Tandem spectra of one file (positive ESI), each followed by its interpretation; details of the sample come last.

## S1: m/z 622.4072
[59.0594,13%]
[69.0704,6%] <C5H9+>
[80.0515,7%]
[86.0957,17%] <C5H12N+>
[89.0585,9%]
[103.0364,8%]
[184.0727,100%] <C5H15NO4P+>
[189.1578,6%]
[192.1099,15%]
[202.1214,2%]
[211.0946,12%] <C11H15O4+>
[221.1361,2%]
[237.1736,6%]
[254.1888,2%]
[281.2303,3%]
[282.0863,4%]
[310.9337,2%]
[496.3412,3%]
[506.3561,13%] <C26H53NO6P+>
[507.3009,5%]
[507.3488,6%]
[518.3166,5%]
[519.3257,4%]
[543.4769,4%]
[546.3644,4%]
[564.3882,3%]
[605.1852,3%]
[622.4080,43%] <C31H61NO9P+ precursor>
ID: Tentatively the lipid PC 23:1;O (C31H60NO9P, [M+H]+). Retention time: 484 s.

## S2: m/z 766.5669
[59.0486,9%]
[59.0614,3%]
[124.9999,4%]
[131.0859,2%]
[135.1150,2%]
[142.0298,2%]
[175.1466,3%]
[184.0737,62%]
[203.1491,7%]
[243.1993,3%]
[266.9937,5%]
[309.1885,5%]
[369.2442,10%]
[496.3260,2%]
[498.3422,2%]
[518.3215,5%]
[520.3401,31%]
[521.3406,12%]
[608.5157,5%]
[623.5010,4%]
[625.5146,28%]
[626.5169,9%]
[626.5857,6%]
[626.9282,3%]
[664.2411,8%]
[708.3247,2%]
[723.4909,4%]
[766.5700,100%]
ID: By mass alone: 59.0614 C2H7N2+, 59.0486 C3H7O+. No formula scored well. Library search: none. Retention time: 507 s.

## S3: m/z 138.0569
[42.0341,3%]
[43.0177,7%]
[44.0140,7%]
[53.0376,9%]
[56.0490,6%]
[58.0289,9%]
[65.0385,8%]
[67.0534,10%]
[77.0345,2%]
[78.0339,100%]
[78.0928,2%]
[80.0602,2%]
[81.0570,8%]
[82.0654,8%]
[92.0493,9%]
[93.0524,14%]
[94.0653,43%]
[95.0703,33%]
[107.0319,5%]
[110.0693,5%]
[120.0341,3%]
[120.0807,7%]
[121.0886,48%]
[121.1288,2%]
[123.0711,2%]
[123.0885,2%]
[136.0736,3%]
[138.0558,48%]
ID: By mass alone: 94.0653 C6H8N+, 82.0654 C5H8N+, 78.0339 C5H4N+, 58.0289 C2H4NO+. No formula scored well. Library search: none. Retention time: 517 s.

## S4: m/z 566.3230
[59.0586,9%]
[60.0812,4%] <C3H10N+>
[79.0532,3%]
[86.0970,7%] <C5H12N+>
[104.1072,100%] <C5H14NO+>
[105.1029,8%]
[130.1551,2%]
[174.1079,4%]
[184.0738,34%]
[228.0831,5%]
[266.0937,3%]
[271.1157,6%]
[281.2965,5%]
[283.3002,3%]
[284.1068,3%]
[288.1599,3%]
[381.2959,5%] <C21H42NaO4+>
[394.1757,3%]
[399.1544,3%]
[399.1880,2%]
[481.2238,3%]
[507.2477,50%] <C25H41NaO7P+>
[508.2629,9%]
[522.3487,3%]
[548.3497,15%]
[548.4258,3%]
[549.3683,7%]
[566.3267,46%] <C28H50NNaO7P+ precursor>
ID: Tentatively the lipid LPC 20:4 (C28H50NO7P, [M+Na]+). Retention time: 524 s.

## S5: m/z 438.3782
[44.0231,4%]
[44.0498,22%]
[45.0337,10%] <C2H5O+>
[59.0590,12%]
[69.0711,5%]
[70.0650,25%]
[87.0451,3%]
[89.0593,52%]
[89.0953,2%]
[121.1003,19%] <C9H13+>
[121.1426,1%]
[133.0860,100%]
[151.0901,2%]
[177.1125,35%]
[178.1134,7%]
[207.1245,11%]
[211.1823,2%]
[221.7520,1%]
[225.1361,7%]
[237.1152,3%]
[239.1491,60%] <C10H23O6+>
[239.2943,1%]
[240.1450,1%]
[266.2850,33%]
[331.1540,3%]
[339.1995,12%]
[386.3087,6%]
[421.2184,3%]
ID: Best ion formula, uncertain: C23H52NO6+. Retention time: 529 s.

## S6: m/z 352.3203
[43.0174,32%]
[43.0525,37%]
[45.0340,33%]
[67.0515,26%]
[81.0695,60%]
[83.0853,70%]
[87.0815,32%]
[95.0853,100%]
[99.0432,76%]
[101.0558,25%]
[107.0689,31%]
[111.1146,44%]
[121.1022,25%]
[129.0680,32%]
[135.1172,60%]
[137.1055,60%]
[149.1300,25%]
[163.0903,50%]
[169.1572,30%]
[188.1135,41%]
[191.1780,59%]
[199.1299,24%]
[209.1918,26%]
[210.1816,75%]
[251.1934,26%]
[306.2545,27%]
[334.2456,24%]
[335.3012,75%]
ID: Best ion formula, uncertain: C22H42NO2+. Some main peaks are unassigned, so the spectrum may be mixed. Retention time: 536 s.

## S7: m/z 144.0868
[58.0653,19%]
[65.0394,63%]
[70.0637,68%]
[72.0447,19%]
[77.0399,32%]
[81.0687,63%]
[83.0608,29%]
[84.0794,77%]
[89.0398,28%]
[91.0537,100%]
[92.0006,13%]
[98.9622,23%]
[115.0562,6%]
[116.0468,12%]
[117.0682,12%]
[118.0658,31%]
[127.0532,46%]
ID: No formula scored well. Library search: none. Retention time: 541 s.

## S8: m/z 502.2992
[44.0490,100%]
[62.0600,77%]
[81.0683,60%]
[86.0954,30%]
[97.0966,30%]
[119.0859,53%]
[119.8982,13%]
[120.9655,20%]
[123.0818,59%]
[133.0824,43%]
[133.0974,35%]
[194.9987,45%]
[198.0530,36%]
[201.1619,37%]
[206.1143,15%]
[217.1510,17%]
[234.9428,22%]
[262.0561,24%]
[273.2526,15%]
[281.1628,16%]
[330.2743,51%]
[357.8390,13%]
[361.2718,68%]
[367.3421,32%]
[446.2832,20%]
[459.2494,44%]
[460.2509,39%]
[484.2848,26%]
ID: Neutral losses: C3H6 to 460.2509. By mass alone: 119.0859 C9H11+, 86.0954 C5H12N+, 62.0600 C2H8NO+, 44.0490 C2H6N+. No formula scored well. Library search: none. Retention time: 547 s.

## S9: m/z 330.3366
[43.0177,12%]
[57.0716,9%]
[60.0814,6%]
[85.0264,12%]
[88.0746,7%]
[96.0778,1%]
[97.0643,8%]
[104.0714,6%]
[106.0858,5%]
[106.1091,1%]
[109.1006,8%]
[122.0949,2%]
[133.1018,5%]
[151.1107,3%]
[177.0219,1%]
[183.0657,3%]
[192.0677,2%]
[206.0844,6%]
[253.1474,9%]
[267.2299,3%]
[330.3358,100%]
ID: Best ion formula, uncertain: C20H44NO2+. Retention time: 550 s.

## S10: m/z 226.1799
[43.0553,14%] <C3H7+>
[55.0193,28%]
[55.0558,55%]
[57.0334,30%] <C3H5O+>
[57.0684,38%]
[67.0542,30%] <C5H7+>
[70.0642,66%] <C4H8N+>
[81.0708,100%] <C6H9+>
[81.1063,4%]
[83.0514,37%]
[93.0677,10%]
[95.0855,37%] <C7H11+>
[102.0543,12%] <C4H8NO2+>
[106.0659,21%] <C7H8N+>
[107.0841,33%]
[113.0397,12%]
[119.0864,16%] <C9H11+>
[128.1405,24%]
[147.1146,34%]
[147.1505,2%]
[196.8834,10%]
[226.1815,44%] <C13H24NO2+ precursor>
ID: Best ion formula, uncertain: C13H24NO2+. The call may need more than this one scan. Retention time: 557 s.

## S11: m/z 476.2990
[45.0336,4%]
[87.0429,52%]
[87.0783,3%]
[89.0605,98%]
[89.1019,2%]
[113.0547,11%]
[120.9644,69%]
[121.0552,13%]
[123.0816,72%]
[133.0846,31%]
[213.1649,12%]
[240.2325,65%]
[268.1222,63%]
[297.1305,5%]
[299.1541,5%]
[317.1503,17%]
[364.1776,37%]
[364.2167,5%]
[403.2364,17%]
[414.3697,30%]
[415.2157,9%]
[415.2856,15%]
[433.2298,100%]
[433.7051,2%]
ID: By mass alone: 89.0605 C4H9O2+, 87.0429 C4H7O2+. No formula scored well. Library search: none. Retention time: 564 s.

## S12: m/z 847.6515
[104.1059,4%]
[184.0695,100%]
[184.1459,2%]
[185.0747,34%]
[221.1418,31%]
[339.2845,27%]
[383.3098,12%]
[413.2289,30%]
[413.2875,1%]
[506.4799,12%]
[542.3107,8%]
[659.5024,9%] <C37H72O7P+>
[705.5726,6%]
[788.5283,19%]
[788.5546,23%]
[789.6691,48%]
[794.5125,16%]
[801.6448,6%] <C45H90N2O7P+>
[811.4440,4%]
[827.6206,8%]
[830.6434,2%]
ID: Tentatively the lipid PC 38:2;O (C46H88NO9P, [M+NH4]+). Retention time: 590 s.

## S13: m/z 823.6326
[81.0675,10%]
[86.0962,33%] <C5H12N+>
[97.0617,3%]
[139.1074,17%]
[162.9548,39%] <C2N2O5P+>
[184.0728,100%] <C5H15NO4P+>
[428.8176,3%]
[524.3595,5%]
[560.2979,5%]
[640.5437,12%]
[764.5308,50%]
[764.5892,18%] <C45H83NO6P+>
[765.5314,20%]
[765.6034,3%]
[766.4564,7%]
[776.5870,2%]
[782.9986,4%]
[805.5496,3%]
[805.6286,4%]
[806.5612,12%]
[806.6782,10%]
[807.5635,4%]
[810.6793,2%]
ID: Best ion formula, uncertain: C47H88N2O7P+. Retention time: 596 s.

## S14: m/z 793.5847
[45.0447,52%]
[45.0732,2%]
[47.0133,42%] <CH3O2+>
[59.0597,100%] <C2H7N2+>
[124.9966,42%]
[162.9498,21%]
[184.0740,89%] <C5H15NO4P+>
[223.8755,16%]
[411.3206,10%]
[421.7712,41%]
[472.7819,20%]
[734.4866,13%]
[735.5539,15%] <C43H78NO6P+•>
[735.8160,7%]
[774.9062,17%]
ID: Likely formula C45H81N2O7P ([M+H]+, ion C45H82N2O7P+). Retention time: 612 s.

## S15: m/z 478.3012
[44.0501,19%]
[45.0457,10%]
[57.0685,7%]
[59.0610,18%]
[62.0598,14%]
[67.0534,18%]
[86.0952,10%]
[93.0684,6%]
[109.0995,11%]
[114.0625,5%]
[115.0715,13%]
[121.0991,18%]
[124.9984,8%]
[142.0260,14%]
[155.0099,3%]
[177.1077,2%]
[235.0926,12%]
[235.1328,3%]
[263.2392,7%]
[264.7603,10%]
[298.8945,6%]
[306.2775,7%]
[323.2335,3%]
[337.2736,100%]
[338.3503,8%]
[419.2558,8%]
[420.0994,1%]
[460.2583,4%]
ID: By mass alone: 86.0952 C5H12N+, 62.0598 C2H8NO+, 59.0610 C2H7N2+, 44.0501 C2H6N+. No formula scored well. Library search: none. Retention time: 613 s.

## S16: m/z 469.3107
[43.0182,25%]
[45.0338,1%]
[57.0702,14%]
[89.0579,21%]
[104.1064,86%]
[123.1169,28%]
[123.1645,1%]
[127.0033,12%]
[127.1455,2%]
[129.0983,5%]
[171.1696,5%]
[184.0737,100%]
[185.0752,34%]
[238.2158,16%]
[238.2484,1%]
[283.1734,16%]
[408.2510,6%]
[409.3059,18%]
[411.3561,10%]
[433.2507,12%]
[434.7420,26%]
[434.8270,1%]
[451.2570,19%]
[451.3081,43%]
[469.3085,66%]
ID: By mass alone: 127.0033 C5H3O4+, 123.1169 C9H15+, 104.1064 C5H14NO+, 57.0702 C4H9+, 43.0182 C2H3O+. No formula scored well. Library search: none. Retention time: 615 s.

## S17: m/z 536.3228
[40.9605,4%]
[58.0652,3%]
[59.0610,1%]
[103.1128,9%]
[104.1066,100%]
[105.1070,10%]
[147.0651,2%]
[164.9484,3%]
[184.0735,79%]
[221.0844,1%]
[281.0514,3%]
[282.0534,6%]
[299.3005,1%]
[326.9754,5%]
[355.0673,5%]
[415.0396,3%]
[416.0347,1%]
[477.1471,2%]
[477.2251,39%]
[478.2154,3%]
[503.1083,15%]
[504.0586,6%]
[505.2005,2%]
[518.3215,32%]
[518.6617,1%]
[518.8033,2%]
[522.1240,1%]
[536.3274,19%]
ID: By mass alone: 104.1066 C5H14NO+, 103.1128 C6H15O+. No formula scored well. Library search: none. Retention time: 618 s.

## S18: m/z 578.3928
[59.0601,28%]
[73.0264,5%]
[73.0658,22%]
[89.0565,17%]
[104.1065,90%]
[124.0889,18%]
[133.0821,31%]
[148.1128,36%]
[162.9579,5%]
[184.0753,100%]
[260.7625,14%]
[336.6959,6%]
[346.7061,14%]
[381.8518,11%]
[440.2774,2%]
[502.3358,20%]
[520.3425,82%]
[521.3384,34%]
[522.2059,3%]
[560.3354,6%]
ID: By mass alone: 148.1128 C10H14N+, 104.1065 C5H14NO+, 73.0658 C4H9O+, 59.0601 C2H7N2+. No formula scored well. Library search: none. Retention time: 633 s.

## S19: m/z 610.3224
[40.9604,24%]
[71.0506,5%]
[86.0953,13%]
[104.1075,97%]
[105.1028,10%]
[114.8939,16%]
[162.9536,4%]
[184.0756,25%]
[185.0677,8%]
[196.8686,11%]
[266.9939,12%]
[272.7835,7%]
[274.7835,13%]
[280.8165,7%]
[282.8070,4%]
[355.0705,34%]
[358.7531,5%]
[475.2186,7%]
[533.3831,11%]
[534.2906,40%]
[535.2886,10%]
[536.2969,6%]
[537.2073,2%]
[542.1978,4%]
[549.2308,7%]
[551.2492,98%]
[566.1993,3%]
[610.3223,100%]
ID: Neutral losses: C3H9N to 551.2492. By mass alone: 105.1028 C4H13N2O+, 104.1075 C5H14NO+, 86.0953 C5H12N+. No formula scored well. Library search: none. Retention time: 642 s.

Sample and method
Sample origin: Homo sapiens
MS platform: 6545 Q-TOF LC/MS
Dose: 10 uL injection
Title: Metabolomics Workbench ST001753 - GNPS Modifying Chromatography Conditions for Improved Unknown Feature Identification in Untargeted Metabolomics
Keywords: GNPS
MassIVE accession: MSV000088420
